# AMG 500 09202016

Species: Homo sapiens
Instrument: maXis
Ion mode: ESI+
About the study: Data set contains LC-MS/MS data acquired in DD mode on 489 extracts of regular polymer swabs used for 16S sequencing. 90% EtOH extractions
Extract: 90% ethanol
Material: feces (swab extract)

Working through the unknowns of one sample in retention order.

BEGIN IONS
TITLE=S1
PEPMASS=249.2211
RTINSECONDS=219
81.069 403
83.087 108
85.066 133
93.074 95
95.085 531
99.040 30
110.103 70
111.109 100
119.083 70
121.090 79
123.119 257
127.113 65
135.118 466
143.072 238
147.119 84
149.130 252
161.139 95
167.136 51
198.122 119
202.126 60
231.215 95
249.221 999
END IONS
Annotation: The ion is C17H29O+.

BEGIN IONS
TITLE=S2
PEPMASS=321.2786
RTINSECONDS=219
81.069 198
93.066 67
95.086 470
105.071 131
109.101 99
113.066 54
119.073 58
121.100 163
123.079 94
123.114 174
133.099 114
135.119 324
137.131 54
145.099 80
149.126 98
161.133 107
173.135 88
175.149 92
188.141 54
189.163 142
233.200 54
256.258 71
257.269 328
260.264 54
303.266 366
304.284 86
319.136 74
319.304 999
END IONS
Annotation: Fragments with one fitting formula: 109.101 C8H13+, 95.086 C7H11+, 81.069 C6H9+. No formula scored well. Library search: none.

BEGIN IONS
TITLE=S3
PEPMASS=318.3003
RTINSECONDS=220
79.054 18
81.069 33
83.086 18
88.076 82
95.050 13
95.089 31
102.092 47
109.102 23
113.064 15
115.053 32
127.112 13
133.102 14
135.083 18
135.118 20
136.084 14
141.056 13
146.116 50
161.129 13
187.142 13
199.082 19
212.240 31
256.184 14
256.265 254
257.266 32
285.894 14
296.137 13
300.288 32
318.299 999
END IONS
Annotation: Ion formula probably C18H40NO3+.

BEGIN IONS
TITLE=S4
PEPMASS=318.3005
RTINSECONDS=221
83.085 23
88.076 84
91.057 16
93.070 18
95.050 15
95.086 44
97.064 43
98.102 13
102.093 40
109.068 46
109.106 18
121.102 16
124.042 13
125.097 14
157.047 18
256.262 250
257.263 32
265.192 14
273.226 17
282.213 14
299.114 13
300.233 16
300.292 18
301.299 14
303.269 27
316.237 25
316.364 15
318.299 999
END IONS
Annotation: Ion formula probably C18H40NO3+.
Assigned peaks: m/z 83.085 C6H11+; m/z 88.076 C4H10NO+; m/z 93.070 C7H9+; m/z 95.050 C6H7O+; m/z 95.086 C7H11+; m/z 97.064 C6H9O+; m/z 121.102 C9H13+; m/z 256.262 C16H34NO+ (loss of C2H6O2); m/z 318.299 precursor

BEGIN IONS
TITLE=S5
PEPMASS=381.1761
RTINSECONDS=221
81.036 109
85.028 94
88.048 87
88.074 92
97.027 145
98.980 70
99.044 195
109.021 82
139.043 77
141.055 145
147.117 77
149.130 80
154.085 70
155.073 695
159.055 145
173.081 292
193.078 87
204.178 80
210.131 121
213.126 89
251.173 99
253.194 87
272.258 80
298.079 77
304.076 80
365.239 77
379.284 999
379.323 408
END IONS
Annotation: Fragments with one fitting formula: 141.055 C7H9O3+, 99.044 C5H7O2+, 85.028 C4H5O2+. No formula scored well. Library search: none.

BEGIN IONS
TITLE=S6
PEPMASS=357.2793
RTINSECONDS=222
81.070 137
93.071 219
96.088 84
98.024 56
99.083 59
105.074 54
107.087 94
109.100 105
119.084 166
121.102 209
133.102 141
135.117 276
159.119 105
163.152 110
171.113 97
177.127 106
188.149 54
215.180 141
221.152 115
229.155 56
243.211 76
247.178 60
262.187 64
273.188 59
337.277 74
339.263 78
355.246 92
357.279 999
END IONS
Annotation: The ion is C24H37O2+.

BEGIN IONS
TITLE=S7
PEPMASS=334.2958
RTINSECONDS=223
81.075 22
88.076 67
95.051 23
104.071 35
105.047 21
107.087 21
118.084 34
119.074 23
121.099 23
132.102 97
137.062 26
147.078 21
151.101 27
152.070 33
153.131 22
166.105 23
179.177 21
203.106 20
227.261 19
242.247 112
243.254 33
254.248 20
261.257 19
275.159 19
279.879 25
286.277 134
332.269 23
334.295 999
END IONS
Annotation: Ion formula probably C18H40NO4+. A better scan would help confirm this.

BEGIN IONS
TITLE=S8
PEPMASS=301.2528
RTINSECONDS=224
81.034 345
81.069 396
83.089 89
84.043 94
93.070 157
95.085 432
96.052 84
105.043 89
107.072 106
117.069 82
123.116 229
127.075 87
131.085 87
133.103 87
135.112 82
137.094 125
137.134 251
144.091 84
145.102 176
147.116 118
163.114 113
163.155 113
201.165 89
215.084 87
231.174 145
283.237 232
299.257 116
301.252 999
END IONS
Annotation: Ion formula probably C21H33O+.

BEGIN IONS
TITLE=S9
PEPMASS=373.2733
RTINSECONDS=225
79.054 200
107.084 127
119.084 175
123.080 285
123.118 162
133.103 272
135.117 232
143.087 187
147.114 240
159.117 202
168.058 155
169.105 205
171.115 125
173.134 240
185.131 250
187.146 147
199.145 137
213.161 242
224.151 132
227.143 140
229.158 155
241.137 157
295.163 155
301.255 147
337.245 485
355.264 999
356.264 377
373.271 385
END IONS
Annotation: The ion is C24H37O3+.

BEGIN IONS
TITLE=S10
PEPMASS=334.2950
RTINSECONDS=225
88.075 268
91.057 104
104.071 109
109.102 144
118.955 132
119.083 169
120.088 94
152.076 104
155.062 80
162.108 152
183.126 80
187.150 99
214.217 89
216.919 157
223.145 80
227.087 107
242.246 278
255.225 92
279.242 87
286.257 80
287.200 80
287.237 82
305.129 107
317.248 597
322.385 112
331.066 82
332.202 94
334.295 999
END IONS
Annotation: Ion formula probably C18H40NO4+. A better scan would help confirm this.

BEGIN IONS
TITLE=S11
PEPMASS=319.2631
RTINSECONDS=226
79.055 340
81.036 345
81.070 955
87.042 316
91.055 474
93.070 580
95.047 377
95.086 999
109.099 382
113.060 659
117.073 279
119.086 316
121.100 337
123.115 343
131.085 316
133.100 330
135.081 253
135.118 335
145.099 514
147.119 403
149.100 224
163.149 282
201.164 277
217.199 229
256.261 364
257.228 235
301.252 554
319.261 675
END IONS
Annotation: Precursor loses H2O to 301.252. Formula candidates: C21H35O2+ (45% of fragment height). The first would be C21H34O2 as [M+H]+. Assuming C21H35O2+: fragment formulas: 301.252 C21H33O+, 201.164 C15H21+, 135.081 C9H11O+, 131.085 C10H11+, 121.100 C9H13+, 119.086 C9H11+, 113.060 C6H9O2+, 95.086 C7H11+, 93.070 C7H9+, 81.070 C6H9+. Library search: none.

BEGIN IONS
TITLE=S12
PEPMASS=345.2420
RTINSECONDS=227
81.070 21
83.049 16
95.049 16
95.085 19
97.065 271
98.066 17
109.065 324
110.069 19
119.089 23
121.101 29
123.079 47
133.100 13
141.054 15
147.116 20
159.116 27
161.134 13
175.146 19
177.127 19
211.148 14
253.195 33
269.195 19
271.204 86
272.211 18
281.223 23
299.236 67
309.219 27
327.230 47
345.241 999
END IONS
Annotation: [M+H]+ of C22H32O3; best candidate, uncertain: 3-oxo-23,24-bisnor-4-cholenoate, CC(C(=O)O)C1CCC2C3CCC4=CC(=O)CCC4(C)C3CCC12C. Likely class: Steroids and steroid derivatives.
Assigned peaks: m/z 81.070 C6H9+; m/z 83.049 C5H7O+; m/z 95.049 C6H7O+; m/z 95.085 C7H11+; m/z 97.065 C6H9O+; m/z 109.065 C7H9O+; m/z 121.101 C9H13+; m/z 123.079 C8H11O+; m/z 133.100 C10H13+; m/z 141.054 C7H9O3+; m/z 147.116 C11H15+; m/z 159.116 C12H15+; m/z 177.127 C12H17O+; m/z 211.148 C16H19+; m/z 253.195 C19H25+ (loss of C3H8O3); m/z 299.236 C21H31O+ (loss of CH2O2); m/z 345.241 precursor
Chance of each structure for C22H32O3 [M+H]+: 3-oxo-23,24-bisnor-4-cholenoate, CC(C(=O)O)C1CCC2C3CCC4=CC(=O)CCC4(C)C3CCC12C 56%; CC(O)(C=O)C1CCC2C3CCC4=CC(=O)CCC4(C)C3CCC21C 6%; Testosterone propionate, CCC(=O)OC1CCC2C3CC=C4CC(=O)CCC4(C)C3CCC12C 4%; other 34%

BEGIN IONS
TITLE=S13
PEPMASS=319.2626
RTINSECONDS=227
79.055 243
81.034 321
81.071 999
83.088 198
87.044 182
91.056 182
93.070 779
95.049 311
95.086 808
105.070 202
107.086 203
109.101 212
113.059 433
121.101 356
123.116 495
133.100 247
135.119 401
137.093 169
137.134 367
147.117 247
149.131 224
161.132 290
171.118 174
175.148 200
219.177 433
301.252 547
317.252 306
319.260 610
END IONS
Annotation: Precursor loses H2O to 301.252. Fragments with one fitting formula: 147.117 C11H15+, 123.116 C9H15+, 121.101 C9H13+, 113.059 C6H9O2+, 109.101 C8H13+, 107.086 C8H11+, 105.070 C8H9+, 95.049 C6H7O+, 93.070 C7H9+, 87.044 C4H7O2+, 81.034 C5H5O+, 79.055 C6H7+. No formula scored well. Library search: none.

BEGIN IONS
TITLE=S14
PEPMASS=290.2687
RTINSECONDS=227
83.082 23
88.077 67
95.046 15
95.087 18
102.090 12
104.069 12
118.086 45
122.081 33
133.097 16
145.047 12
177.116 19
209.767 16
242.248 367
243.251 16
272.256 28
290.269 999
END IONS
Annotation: The ion is C16H36NO3+. A better scan would help confirm this.
Assigned peaks: m/z 118.086 C5H12NO2+; m/z 122.081 C4H12NO3+; m/z 242.248 C15H32NO+ (loss of CH4O2); m/z 290.269 precursor
Chance of each structure for C16H36NO3 [M]+: dodecyl-hydroxy-bis(2-hydroxyethyl)azanium, CCCCCCCCCCCC[N+](O)(CCO)CCO 30%; other 70%

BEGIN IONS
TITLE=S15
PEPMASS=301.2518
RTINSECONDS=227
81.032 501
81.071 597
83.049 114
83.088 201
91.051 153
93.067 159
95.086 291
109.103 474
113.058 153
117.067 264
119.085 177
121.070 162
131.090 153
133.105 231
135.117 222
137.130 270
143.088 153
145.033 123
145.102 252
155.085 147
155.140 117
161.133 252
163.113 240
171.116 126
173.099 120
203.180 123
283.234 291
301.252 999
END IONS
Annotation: Ion formula probably C21H33O+.

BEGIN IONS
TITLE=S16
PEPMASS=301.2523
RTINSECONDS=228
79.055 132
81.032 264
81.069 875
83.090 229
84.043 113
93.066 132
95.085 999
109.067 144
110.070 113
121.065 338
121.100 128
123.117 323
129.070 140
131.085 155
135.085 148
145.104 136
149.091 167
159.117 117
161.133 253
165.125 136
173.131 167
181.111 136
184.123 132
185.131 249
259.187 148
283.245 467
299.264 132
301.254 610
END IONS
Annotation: Fragments with one fitting formula: 159.117 C12H15+, 131.085 C10H11+, 129.070 C10H9+, 123.117 C9H15+, 121.065 C8H9O+, 95.085 C7H11+. No formula scored well. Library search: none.

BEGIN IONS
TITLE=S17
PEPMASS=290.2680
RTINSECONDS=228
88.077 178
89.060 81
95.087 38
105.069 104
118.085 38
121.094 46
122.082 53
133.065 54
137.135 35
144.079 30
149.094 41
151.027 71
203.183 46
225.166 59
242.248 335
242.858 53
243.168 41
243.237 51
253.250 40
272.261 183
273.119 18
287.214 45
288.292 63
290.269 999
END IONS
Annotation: The ion is C16H36NO3+. A better scan would help confirm this.

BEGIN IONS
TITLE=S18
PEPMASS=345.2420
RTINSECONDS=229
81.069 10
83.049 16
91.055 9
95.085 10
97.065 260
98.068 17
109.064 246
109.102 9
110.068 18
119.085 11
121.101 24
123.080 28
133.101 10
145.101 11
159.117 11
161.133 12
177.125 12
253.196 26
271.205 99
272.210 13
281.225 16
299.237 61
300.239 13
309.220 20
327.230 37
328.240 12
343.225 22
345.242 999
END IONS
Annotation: [M+H]+ of C22H32O3; best candidate, uncertain: 3-oxo-23,24-bisnor-4-cholenoate, CC(C(=O)O)C1CCC2C3CCC4=CC(=O)CCC4(C)C3CCC12C. Likely class: Steroids and steroid derivatives.
Assigned peaks: m/z 83.049 C5H7O+; m/z 97.065 C6H9O+; m/z 109.064 C7H9O+; m/z 119.085 C9H11+; m/z 121.101 C9H13+; m/z 123.080 C8H11O+; m/z 145.101 C11H13+; m/z 159.117 C12H15+; m/z 161.133 C12H17+; m/z 253.196 C19H25+ (loss of C3H8O3); m/z 271.205 C19H27O+ (loss of C3H6O2); m/z 299.237 C21H31O+ (loss of CH2O2); m/z 309.220 C22H29O+ (loss of 2 H2O); m/z 327.230 C22H31O2+ (loss of H2O); m/z 345.242 precursor
Chance of each structure for C22H32O3 [M+H]+: 3-oxo-23,24-bisnor-4-cholenoate, CC(C(=O)O)C1CCC2C3CCC4=CC(=O)CCC4(C)C3CCC12C 57%; CC(O)(C=O)C1CCC2C3CCC4=CC(=O)CCC4(C)C3CCC21C 6%; Testosterone propionate, CCC(=O)OC1CCC2C3CC=C4CC(=O)CCC4(C)C3CCC12C 4%; other 33%

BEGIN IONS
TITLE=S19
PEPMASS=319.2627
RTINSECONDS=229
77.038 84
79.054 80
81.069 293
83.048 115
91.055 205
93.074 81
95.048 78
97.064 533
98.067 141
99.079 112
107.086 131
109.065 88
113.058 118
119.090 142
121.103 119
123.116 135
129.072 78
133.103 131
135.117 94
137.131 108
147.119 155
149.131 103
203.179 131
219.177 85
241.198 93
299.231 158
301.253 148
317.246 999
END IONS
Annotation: The ion is C21H35O2+.
